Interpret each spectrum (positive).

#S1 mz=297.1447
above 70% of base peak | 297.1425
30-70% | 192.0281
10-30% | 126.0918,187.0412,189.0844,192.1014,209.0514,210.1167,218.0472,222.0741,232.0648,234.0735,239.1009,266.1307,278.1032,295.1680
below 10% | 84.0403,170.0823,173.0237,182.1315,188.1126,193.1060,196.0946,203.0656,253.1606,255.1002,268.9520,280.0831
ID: Ion formula probably C14H21N2O5+. This scan alone may not settle the call. Retention time: 1.4 min.

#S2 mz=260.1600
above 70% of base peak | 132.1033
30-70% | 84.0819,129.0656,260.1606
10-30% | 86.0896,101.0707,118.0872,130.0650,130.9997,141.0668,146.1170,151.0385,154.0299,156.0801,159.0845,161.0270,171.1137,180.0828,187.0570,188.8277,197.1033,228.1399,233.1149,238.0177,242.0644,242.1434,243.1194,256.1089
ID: Ion formula C11H22N3O4+; adduct and structure open. This scan alone may not settle the call. Retention time: 1.2 min.

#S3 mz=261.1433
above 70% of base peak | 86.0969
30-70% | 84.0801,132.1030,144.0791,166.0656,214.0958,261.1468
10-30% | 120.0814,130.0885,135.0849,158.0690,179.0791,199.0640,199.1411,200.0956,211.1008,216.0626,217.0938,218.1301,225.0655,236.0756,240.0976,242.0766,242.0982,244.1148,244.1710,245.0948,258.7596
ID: Ion formula C11H21N2O5+; adduct and structure open. This scan alone may not settle the call. Retention time: 1.6 min.

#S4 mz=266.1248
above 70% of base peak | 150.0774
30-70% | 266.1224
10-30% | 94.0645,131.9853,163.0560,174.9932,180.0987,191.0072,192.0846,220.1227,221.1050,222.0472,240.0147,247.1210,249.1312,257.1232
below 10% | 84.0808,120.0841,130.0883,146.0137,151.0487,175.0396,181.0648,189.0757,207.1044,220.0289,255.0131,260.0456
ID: Mass differences fit CH3NO to 221.1050. Fragments with one fitting formula: 84.0808 C5H10N+. Retention time: 1.2 min.

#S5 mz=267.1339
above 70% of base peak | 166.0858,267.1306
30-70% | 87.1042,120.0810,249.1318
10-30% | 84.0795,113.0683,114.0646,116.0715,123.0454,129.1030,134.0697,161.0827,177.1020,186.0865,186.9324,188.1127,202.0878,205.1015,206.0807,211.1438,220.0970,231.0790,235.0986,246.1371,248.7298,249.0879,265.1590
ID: Fragments with one fitting formula: 129.1030 C6H13N2O+, 123.0454 C7H7O2+, 120.0810 C8H10N+, 116.0715 C5H10NO2+, 84.0795 C5H10N+. Formula candidates: C13H19N2O4+ (63% of fragment height). Retention time: 1.6 min.

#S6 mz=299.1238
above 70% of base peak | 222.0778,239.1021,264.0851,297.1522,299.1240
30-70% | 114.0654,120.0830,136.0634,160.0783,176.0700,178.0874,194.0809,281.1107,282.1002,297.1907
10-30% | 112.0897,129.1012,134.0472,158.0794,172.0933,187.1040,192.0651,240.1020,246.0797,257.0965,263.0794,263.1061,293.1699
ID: Ion formula probably C13H19N2O6+. Retention time: 1.6 min.

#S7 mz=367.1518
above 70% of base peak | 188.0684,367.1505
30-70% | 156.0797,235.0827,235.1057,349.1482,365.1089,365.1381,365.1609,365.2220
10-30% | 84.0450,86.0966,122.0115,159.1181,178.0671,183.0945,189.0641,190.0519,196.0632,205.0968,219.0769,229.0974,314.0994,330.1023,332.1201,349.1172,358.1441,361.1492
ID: Fragments with one fitting formula: 159.1181 C12H15+, 86.0966 C5H12N+, 84.0450 C4H6NO+. Retention time: 1.5 min.

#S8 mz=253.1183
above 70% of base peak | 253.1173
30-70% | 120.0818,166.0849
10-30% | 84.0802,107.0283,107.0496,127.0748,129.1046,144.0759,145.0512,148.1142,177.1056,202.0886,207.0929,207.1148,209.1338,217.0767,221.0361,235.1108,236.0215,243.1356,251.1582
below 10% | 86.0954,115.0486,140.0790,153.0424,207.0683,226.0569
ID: C12H17N2O4+; most likely C12H16N2O4 as [M+H]+. No structure assigned. Retention time: 1.4 min.

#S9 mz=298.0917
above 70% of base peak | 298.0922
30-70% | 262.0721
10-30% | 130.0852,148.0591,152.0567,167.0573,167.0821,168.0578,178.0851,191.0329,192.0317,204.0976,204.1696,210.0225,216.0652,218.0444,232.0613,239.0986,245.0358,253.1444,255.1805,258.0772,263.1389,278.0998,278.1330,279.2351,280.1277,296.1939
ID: Ion formula probably C13H16NO7+. Retention time: 1.4 min.
Peaks:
130.0852 C6H12NO2+ (loss of C7H4O5)
148.0591 C5H10NO4+ (loss of C8H6O3)
152.0567 C4H10NO5+ (loss of C9H6O2)
178.0851 C10H12NO2+ (loss of C3H4O5)
191.0329 C10H7O4+ (loss of C3H9NO3)
216.0652 C12H10NO3+ (loss of CH6O4)
218.0444 C11H8NO4+ (loss of C2H8O3)
232.0613 C12H10NO4+ (loss of CH6O3)
262.0721 C13H12NO5+ (loss of 2 H2O)
298.0922 C13H16NO7+ precursor

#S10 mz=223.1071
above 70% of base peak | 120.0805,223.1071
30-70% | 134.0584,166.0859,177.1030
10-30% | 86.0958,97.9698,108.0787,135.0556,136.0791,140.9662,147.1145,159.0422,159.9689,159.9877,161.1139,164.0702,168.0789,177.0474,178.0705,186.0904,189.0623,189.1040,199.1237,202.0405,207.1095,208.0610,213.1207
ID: [M+H]+ of C11H14N2O3; a weak lead is Glycyl-phenylalanine, NCC(=O)NC(Cc1ccccc1)C(=O)O or something close to it. Retention time: 1.4 min.

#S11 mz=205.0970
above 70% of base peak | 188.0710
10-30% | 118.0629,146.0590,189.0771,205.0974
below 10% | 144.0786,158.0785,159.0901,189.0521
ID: [M+H]+ of C11H12N2O2, probably Tryptophan, NC(Cc1c[nH]c2ccccc12)C(=O)O. This scan alone may not settle the call. Retention time: 1.3 min.
Peaks:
146.0590 C9H8NO+ (loss of C2H5NO)
188.0710 C11H10NO2+ (loss of NH3)
205.0974 C11H13N2O2+ precursor
Ranked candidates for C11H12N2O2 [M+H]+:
Tryptophan, NC(Cc1c[nH]c2ccccc12)C(=O)O, p=0.84
none of these, p=0.16

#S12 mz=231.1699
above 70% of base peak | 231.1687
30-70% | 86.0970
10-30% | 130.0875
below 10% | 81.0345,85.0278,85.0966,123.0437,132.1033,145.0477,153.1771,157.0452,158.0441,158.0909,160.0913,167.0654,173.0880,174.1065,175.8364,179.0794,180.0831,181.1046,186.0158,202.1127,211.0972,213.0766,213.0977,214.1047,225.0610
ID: Ion formula probably C11H23N2O3+. Retention time: 1.3 min.

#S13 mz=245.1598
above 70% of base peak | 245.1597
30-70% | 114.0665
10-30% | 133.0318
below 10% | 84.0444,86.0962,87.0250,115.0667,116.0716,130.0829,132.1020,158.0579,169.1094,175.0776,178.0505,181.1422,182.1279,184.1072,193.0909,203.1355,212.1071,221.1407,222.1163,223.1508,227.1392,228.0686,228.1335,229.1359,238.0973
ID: Ion formula probably C10H21N4O3+. This scan alone may not settle the call. Retention time: 1.6 min.
Peaks:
84.0444 C4H6NO+ (loss of C6H15N3O2)
86.0962 C5H12N+ (loss of C5H9N3O3)
114.0665 C4H8N3O+ (loss of C6H13NO2)
132.1020 C6H14NO2+ (loss of C4H7N3O)
182.1279 C9H16N3O+ (loss of CH5NO2)
228.1335 C10H18N3O3+ (loss of NH3)
245.1597 C10H21N4O3+ precursor

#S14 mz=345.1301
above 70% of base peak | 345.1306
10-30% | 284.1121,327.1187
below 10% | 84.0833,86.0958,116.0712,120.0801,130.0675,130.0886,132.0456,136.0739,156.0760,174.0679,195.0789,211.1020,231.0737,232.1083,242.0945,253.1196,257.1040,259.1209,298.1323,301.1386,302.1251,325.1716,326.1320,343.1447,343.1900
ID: Mass differences fit H2O to 327.1187, HNCO to 302.1251, CO2 to 301.1386. Fragments with one fitting formula: 116.0712 C5H10NO2+, 86.0958 C5H12N+. Retention time: 1.6 min.

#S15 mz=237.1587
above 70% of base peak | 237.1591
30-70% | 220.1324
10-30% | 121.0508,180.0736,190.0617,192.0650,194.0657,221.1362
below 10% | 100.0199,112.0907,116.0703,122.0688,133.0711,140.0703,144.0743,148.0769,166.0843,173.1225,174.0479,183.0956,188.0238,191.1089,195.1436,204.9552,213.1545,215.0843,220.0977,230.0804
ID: Ion formula C13H21N2O2+; adduct and structure open. This scan alone may not settle the call. Retention time: 1.2 min.

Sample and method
Source: Mus musculus
MS platform: maXis
Material: cecum
Treatment: Streptococcus with PIC
Title: CalTech murine model autism study
Repository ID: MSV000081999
